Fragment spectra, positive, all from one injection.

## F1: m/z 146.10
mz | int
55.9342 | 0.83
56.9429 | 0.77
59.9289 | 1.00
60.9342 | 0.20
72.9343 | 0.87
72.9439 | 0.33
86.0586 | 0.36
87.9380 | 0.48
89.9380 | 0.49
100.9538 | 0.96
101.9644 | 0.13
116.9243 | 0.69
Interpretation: Likely inorganic or metal-containing ion. Confidence 0.80. Retention 452 s.

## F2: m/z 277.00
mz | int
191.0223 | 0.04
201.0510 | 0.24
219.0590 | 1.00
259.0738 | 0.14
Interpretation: Likely inorganic or metal-containing ion. This scan alone may not settle the call. Confidence 0.78. Retention 455 s.

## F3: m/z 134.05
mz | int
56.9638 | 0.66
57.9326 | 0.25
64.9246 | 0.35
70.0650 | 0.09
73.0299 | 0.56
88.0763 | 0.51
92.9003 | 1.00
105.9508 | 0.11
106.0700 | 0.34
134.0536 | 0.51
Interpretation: Likely inorganic or metal-containing ion. This scan alone may not settle the call. Confidence 0.78. Retention 451 s.

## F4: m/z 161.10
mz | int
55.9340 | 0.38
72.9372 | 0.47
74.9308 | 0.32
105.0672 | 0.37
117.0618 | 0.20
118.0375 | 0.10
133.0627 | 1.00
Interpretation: Likely inorganic or metal-containing ion. This scan alone may not settle the call. Confidence 0.78. Retention 455 s.

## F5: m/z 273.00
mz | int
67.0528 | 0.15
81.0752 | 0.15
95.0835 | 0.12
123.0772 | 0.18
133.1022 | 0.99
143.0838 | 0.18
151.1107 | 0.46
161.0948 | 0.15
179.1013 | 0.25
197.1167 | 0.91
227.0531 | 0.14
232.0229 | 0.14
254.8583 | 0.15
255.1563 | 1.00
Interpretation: Not annotated. Retention 456 s.

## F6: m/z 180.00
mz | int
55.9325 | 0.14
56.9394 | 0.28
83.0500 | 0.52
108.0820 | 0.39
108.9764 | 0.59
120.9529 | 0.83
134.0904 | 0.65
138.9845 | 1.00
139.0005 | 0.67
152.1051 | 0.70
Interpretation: Likely inorganic or metal-containing ion. This scan alone may not settle the call. Confidence 0.78. Retention 453 s.

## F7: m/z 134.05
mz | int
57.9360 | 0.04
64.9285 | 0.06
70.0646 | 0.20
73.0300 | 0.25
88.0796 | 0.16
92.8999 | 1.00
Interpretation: Likely inorganic or metal-containing ion. This scan alone may not settle the call. Confidence 0.78. Retention 454 s.

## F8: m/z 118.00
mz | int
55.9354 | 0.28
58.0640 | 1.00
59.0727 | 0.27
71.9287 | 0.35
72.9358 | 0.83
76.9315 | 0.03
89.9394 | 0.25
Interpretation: Likely inorganic or metal-containing ion. Confidence 0.80. Retention 452 s.

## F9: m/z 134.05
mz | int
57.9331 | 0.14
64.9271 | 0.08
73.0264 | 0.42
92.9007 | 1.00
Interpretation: Likely inorganic or metal-containing ion. This scan alone may not settle the call. Confidence 0.78. Retention 457 s.

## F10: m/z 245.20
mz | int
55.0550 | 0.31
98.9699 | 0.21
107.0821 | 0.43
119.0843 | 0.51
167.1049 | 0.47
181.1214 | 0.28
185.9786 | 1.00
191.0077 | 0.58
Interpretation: Likely inorganic or metal-containing ion. This scan alone may not settle the call. Confidence 0.78. Retention 453 s.

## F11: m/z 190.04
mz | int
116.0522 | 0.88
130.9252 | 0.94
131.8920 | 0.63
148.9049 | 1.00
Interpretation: Likely inorganic or metal-containing ion. This scan alone may not settle the call. Confidence 0.78. Retention 454 s.

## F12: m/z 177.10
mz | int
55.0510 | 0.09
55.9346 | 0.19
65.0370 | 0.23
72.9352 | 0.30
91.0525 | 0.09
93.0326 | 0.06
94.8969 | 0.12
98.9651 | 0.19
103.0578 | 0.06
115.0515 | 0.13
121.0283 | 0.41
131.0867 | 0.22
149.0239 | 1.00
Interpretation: Likely inorganic or metal-containing ion. This scan alone may not settle the call. Confidence 0.78. Retention 455 s.

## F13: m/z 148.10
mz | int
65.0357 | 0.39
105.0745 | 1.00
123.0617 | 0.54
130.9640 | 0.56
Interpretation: Likely inorganic or metal-containing ion. This scan alone may not settle the call. Confidence 0.78. Retention 454 s.

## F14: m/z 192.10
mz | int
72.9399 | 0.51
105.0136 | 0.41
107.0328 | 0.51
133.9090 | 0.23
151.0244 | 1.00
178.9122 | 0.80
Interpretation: Likely inorganic or metal-containing ion. This scan alone may not settle the call. Confidence 0.78. Retention 452 s.

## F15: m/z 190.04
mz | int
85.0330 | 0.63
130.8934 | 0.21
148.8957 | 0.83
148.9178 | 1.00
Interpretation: Likely inorganic or metal-containing ion. This scan alone may not settle the call. Confidence 0.78. Retention 456 s.

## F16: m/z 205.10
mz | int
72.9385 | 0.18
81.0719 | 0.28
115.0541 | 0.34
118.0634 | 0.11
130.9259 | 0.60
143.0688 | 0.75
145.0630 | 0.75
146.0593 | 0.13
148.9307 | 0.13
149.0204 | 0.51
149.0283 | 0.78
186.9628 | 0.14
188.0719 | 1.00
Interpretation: Likely inorganic or metal-containing ion. This scan alone may not settle the call. Confidence 0.78. The spectrum may be mixed. Retention 452 s.

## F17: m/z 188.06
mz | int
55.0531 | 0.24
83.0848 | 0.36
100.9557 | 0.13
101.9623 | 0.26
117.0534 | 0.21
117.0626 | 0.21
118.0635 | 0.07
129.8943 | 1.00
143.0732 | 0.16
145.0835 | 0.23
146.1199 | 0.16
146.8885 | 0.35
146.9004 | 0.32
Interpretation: Likely inorganic or metal-containing ion. This scan alone may not settle the call. Confidence 0.78. Retention 454 s.

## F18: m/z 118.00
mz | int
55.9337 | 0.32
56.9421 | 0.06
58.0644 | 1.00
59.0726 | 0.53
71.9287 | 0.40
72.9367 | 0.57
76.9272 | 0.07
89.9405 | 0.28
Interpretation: Likely inorganic or metal-containing ion. Confidence 0.80. Retention 455 s.

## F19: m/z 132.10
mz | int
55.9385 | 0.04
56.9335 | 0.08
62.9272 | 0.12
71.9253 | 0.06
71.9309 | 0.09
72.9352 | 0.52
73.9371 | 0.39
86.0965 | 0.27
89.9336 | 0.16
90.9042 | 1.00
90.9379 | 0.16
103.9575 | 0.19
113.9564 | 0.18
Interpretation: Fragments with one fitting formula: 86.0965 C5H12N+. Often a marker: 86.0965 (leucine or isoleucine immonium); isomers are possible. Retention 454 s.

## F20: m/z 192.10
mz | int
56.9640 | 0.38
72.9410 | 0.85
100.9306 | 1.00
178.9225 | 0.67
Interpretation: Likely inorganic or metal-containing ion. This scan alone may not settle the call. Confidence 0.78. Retention 454 s.

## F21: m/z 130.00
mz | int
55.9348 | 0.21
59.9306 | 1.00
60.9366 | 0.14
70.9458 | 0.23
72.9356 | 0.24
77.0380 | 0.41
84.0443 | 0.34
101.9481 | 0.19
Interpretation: Likely inorganic or metal-containing ion. This scan alone may not settle the call. Confidence 0.78. Retention 455 s.

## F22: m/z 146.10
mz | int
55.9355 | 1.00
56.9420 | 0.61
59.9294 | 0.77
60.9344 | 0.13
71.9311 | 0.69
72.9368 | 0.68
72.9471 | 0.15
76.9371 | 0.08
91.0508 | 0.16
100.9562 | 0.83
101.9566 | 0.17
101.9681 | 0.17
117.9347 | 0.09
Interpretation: Likely inorganic or metal-containing ion. Confidence 0.80. Retention 454 s.

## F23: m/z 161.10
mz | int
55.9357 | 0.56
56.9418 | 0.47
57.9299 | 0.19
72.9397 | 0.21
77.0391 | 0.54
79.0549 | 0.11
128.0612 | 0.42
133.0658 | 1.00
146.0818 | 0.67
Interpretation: Likely inorganic or metal-containing ion. This scan alone may not settle the call. Confidence 0.78. Retention 452 s.

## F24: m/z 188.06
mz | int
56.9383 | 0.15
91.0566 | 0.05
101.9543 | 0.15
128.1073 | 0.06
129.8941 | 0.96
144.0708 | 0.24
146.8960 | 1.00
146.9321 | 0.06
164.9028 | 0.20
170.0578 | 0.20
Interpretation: Likely inorganic or metal-containing ion. This scan alone may not settle the call. Confidence 0.78. Retention 456 s.

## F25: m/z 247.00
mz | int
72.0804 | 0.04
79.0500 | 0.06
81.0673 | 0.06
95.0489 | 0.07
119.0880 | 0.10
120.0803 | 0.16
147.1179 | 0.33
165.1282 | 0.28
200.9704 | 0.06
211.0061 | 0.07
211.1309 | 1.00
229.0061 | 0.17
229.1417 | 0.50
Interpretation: Likely inorganic or metal-containing ion. This scan alone may not settle the call. Confidence 0.78. Retention 456 s.

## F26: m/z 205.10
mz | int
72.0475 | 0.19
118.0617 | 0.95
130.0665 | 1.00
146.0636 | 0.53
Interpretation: Likely inorganic or metal-containing ion. This scan alone may not settle the call. Confidence 0.78. Retention 455 s.

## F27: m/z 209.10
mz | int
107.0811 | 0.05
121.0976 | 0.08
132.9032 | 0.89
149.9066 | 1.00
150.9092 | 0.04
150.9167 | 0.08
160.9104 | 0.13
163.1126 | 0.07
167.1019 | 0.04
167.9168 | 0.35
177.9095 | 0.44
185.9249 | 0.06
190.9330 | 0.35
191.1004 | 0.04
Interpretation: Likely inorganic or metal-containing ion. Confidence 0.80. Retention 453 s.

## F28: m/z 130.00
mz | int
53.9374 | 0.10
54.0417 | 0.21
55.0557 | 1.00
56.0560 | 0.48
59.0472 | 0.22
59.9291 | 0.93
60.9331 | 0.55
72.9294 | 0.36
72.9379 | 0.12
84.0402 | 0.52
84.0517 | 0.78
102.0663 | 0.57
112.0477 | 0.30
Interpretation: Likely inorganic or metal-containing ion. This scan alone may not settle the call. Confidence 0.78. Retention 452 s.

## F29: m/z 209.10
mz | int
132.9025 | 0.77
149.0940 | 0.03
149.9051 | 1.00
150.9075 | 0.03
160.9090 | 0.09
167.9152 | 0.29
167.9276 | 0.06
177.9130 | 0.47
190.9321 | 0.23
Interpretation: Likely inorganic or metal-containing ion. Confidence 0.80. Retention 455 s.

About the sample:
Species: Mus musculus
Mass spectrometer: ABI Sciex 5600 TripleTOF
Preparation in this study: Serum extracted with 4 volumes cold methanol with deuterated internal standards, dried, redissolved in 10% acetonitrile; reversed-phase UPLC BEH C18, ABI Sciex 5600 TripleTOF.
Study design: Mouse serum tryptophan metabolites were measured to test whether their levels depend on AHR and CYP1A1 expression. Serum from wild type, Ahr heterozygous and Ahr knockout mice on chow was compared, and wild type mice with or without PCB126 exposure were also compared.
Genotype: wild type
Material: serum
Treatment: none (chow diet)
This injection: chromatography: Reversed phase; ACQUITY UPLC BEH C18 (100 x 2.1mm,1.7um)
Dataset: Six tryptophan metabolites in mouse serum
